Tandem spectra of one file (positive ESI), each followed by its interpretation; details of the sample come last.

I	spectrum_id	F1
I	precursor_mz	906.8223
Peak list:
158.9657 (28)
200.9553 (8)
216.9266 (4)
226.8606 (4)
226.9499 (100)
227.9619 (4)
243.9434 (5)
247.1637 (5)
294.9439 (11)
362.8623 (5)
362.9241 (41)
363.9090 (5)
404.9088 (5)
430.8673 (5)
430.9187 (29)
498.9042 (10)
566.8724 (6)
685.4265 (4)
Reads as salt cluster ion (C13H13O26Na14+). RT = 586 s

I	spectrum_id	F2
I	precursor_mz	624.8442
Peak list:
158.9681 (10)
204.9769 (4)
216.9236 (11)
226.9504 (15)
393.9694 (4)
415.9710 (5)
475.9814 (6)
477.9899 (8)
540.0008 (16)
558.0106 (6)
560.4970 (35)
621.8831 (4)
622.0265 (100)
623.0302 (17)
Reads as inorganic or metal-containing ion. A better scan would help confirm this. RT = 562 s

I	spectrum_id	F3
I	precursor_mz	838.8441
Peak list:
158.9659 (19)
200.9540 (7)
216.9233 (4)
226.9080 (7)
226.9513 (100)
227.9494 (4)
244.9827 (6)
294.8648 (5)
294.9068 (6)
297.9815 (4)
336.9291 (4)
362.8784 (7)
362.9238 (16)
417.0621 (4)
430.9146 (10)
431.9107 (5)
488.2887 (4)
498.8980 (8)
Reads as salt cluster ion (C12H8O20F6Na11+). RT = 574 s

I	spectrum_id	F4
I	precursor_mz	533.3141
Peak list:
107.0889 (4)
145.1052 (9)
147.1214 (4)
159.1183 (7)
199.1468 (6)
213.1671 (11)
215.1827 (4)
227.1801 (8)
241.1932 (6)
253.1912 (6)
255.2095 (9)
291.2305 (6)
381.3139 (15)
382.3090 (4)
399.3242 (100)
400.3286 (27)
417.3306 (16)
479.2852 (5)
Ion formula C27H49O8S+; adduct and structure open. Much of the strong signal is not assigned to this ion. RT = 291 s

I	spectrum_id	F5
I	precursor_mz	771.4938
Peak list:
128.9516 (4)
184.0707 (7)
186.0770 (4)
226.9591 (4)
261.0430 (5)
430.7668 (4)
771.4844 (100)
Ion formula probably C40H72N2O10P+. A better scan would help confirm this. RT = 385 s

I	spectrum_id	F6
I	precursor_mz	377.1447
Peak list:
102.0859 (5)
145.0883 (4)
168.0729 (7)
172.0918 (25)
186.1018 (5) [C11H12N3+]
200.0858 (8) [C4H14N3O6+]
214.0881 (6)
216.0790 (16) [C16H10N+]
218.0975 (6) [C16H12N+]
228.1308 (5)
240.1516 (6)
243.0486 (12)
243.0872 (100)
244.0706 (18) [C12H10N3O3+]
244.0992 (21)
245.0993 (5)
316.1359 (6)
359.1245 (6)
Likely Riboflavin, Cc1cc2nc3c(=O)[nH]c(=O)nc-3n(CC(O)C(O)C(O)CO)c2cc1C (C17H20N4O6, [M+H]+). Class: Pteridines and derivatives. RT = 165 s.
Ranked candidates for C17H20N4O6 [M+H]+: Riboflavin, Cc1cc2nc3c(=O)[nH]c(=O)nc-3n(CC(O)C(O)C(O)CO)c2cc1C, p=0.81; Cc1cc2nc3[nH]c(=O)n(CC(O)C(O)C(O)CO)c(=O)c3nc2cc1C, p=0.06; Cc1cc2nc(-c3nnco3)c(=O)n(CC(O)C(O)C(O)CO)c2cc1C, p=0.06; other, p=0.07

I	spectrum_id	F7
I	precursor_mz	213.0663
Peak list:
140.0509 (9)
167.0585 (16) [C11H7N2+]
185.0712 (100) [C11H9N2O+]
186.0750 (12)
Ion C12H9N2O2+, likely [M+H]+ of C12H8N2O2; structure open. A better scan would help confirm this. RT = 148 s.
Ranked candidates for C12H8N2O2 [M+H]+: 9H-beta-carboline-3-carboxylic acid, O=C(O)c1cc2c3ccccc3nc-2c[nH]1, p=0.11; 9H-pyrido[3,4-b]indole-3-carboxylic acid, O=C(O)c1cc2c(cn1)[nH]c1ccccc12, p=0.04; other, p=0.85

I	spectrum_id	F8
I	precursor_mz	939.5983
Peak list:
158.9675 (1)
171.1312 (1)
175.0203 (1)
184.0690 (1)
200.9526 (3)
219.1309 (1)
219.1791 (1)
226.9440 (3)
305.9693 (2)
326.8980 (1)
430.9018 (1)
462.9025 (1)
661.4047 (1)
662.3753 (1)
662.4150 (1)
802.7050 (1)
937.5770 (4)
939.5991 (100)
Ion formula probably C51H88O13P+. A better scan would help confirm this. RT = 517 s

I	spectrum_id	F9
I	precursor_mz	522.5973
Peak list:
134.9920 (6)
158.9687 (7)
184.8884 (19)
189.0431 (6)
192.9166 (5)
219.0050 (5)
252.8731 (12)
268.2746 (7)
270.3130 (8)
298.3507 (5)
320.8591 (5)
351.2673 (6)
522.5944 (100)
Ion formula probably C36H76N+. A better scan would help confirm this. RT = 518 s

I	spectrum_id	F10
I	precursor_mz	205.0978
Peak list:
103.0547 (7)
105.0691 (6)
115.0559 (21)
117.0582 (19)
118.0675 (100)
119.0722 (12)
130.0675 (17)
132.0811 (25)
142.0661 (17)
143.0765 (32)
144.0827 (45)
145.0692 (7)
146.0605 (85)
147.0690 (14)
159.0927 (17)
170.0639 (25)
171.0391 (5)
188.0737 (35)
Ion formula C11H13N2O2+; adduct and structure open. A better scan would help confirm this. RT = 58 s

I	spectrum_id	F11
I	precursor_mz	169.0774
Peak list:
95.9770 (1)
99.9611 (1)
115.0555 (20) [C9H7+]
116.0511 (1)
141.0588 (1)
142.0442 (1)
142.0655 (7) [C10H8N+]
143.0557 (1)
169.0771 (100) [precursor]
Tentatively Norharman, c1ccc2c(c1)[nH]c1cnccc12 (C11H8N2, [M+H]+). RT = 138 s.
Ranked candidates for C11H8N2 [M+H]+: Norharman, c1ccc2c(c1)[nH]c1cnccc12, p=0.52; 5-Carboline, c1ccc2c(c1)[nH]c1ccncc12, p=0.04; other, p=0.44

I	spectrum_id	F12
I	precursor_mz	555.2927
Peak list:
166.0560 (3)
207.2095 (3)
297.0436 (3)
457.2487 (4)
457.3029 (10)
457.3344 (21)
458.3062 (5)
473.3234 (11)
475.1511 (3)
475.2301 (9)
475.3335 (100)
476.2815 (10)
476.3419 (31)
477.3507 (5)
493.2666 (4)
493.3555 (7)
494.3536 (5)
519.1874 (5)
Ion formula C27H48NaO8S+; adduct and structure open. A better scan would help confirm this. Much of the strong signal is not assigned to this ion. RT = 288 s

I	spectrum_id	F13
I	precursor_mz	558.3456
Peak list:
126.0238 (36)
187.1505 (16) [C11H23S+]
213.1653 (57)
227.1801 (24) [C17H23+]
241.1960 (37)
250.1097 (100) [C10H20NO4S+]
251.1145 (17)
253.1968 (47)
254.1984 (21)
255.2101 (55) [C19H27+]
256.2160 (21)
379.3004 (44)
380.3023 (19)
457.3219 (18)
475.3404 (53)
476.3427 (43) [C25H50NO5S+]
504.3109 (92) [C29H46NO4S+]
505.3170 (30)
[M+H]+ of C29H51NO7S; a weak lead is CC(CCCC(C)C1CCC2C3C(O)CC4CC(O)CCC4(C)C3CC(O)C12C)C(=O)NCCS(=O)(=O)O or something close to it. RT = 291 s.
Ranked candidates for C29H51NO7S [M+H]+: CC(CCCC(C)C1CCC2C3C(O)CC4CC(O)CCC4(C)C3CC(O)C12C)C(=O)NCCS(=O)(=O)O, p=0.27; CC(CCCC(C)C1C(O)CC2C3C(O)CC4CC(O)CCC4(C)C3CCC21C)C(=O)NCCS(=O)(=O)O (in silico), p=0.06; CC(CCCC(C)C1CCC2C3C(O)CC4CC(O)CC(O)C4(C)C3CCC12C)C(=O)NCCS(=O)(=O)O, p=0.05; other, p=0.62

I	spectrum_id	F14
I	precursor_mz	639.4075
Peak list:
135.0057 (1) [C5H4NaO3+]
419.2258 (1)
501.1555 (1)
553.3087 (1)
639.4086 (100) [precursor]
Ion C33H60NaO10+, likely [M+Na]+ of C33H60O10; structure open. A better scan would help confirm this. RT = 388 s

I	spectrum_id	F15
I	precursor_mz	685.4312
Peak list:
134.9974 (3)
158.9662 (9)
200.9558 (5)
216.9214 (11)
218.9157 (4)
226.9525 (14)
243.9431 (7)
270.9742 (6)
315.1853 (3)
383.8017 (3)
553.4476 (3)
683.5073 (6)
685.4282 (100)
Ion formula C42H63NaO4P+; adduct and structure open. This ion alone may not settle the call. RT = 585 s

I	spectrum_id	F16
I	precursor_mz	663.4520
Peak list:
158.9666 (7)
200.9543 (5)
226.9559 (12)
327.0835 (4)
383.1310 (9)
439.2022 (48) [C26H32O4P+]
440.2087 (10)
495.1092 (4)
495.2642 (100) [C30H40O4P+]
496.2713 (39)
497.2663 (7)
551.3242 (39) [C34H48O4P+]
552.2582 (4)
552.3314 (22)
553.3356 (4)
607.3755 (11)
608.4012 (7)
663.4537 (5) [precursor]
Likely Tris(2,4-di-tert-butylphenyl)phosphate, CC(C)(C)c1ccc(OP(=O)(Oc2ccc(C(C)(C)C)cc2C(C)(C)C)Oc2ccc(C(C)(C)C)cc2C(C)(C)C)c(C(C)(C)C)c1 (C42H63O4P, [M+H]+). RT = 589 s.
Ranked candidates for C42H63O4P [M+H]+: Tris(2,4-di-tert-butylphenyl)phosphate, CC(C)(C)c1ccc(OP(=O)(Oc2ccc(C(C)(C)C)cc2C(C)(C)C)Oc2ccc(C(C)(C)C)cc2C(C)(C)C)c(C(C)(C)C)c1, p=0.81; other, p=0.19

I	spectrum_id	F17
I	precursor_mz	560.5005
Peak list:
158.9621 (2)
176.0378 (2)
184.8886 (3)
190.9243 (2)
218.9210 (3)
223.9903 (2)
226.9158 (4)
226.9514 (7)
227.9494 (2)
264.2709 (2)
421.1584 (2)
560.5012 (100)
Reads as inorganic or metal-containing ion. A better scan would help confirm this. RT = 563 s

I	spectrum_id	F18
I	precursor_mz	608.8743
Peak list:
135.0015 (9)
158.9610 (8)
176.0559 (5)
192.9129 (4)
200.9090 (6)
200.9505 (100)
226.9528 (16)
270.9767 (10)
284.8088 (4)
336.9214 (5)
Reads as inorganic or metal-containing ion. RT = 544 s

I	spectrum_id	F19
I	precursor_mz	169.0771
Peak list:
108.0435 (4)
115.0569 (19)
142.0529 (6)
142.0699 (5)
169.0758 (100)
Ion formula C11H9N2+; adduct and structure open. A better scan would help confirm this. RT = 134 s

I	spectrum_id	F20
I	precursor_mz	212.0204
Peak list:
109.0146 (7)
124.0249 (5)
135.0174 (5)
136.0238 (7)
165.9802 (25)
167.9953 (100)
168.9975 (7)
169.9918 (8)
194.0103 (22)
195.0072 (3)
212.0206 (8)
Ion formula C9H10NOS2+; adduct and structure open. A better scan would help confirm this. Much of the strong signal is not assigned to this ion. RT = 245 s

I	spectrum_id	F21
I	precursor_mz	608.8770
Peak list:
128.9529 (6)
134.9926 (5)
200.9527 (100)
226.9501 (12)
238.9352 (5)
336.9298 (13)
Reads as inorganic or metal-containing ion. RT = 547 s

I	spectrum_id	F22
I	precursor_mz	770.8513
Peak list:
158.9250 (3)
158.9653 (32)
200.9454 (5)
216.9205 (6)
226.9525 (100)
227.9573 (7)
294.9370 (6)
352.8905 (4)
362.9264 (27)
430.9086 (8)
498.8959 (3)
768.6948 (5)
Reads as salt cluster ion (C11H7O18F6Na10+). A better scan would help confirm this. RT = 584 s

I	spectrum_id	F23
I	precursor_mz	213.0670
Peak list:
140.0519 (16)
167.0338 (4)
167.0636 (23)
168.0685 (5)
185.0705 (100) [C11H9N2O+]
186.0740 (15)
213.0655 (4) [precursor]
Ion C12H9N2O2+, likely [M+H]+ of C12H8N2O2; structure open. A better scan would help confirm this. RT = 150 s.
Ranked candidates for C12H8N2O2 [M+H]+: 9H-beta-carboline-3-carboxylic acid, O=C(O)c1cc2c3ccccc3nc-2c[nH]1, p=0.10; 9H-pyrido[3,4-b]indole-3-carboxylic acid, O=C(O)c1cc2c(cn1)[nH]c1ccccc12, p=0.04; other, p=0.86

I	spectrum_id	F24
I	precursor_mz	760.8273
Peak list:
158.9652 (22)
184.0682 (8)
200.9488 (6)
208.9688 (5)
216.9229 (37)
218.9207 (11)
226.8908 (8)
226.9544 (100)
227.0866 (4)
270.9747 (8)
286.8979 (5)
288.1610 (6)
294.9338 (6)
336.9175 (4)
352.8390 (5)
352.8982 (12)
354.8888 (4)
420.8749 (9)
Reads as salt cluster ion (C10H10O20ClNa12+). RT = 583 s

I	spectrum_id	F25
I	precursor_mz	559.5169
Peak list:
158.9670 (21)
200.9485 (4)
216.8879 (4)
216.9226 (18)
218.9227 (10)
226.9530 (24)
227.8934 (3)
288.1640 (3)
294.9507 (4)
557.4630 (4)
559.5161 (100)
Reads as inorganic or metal-containing ion. RT = 592 s

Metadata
Source given for the study: animalia
MS platform: maXis
Preparation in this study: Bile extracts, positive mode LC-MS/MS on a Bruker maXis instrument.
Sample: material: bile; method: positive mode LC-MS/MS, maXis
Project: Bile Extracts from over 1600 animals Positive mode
Keywords: Bile Acids, Animals, Bile Salts
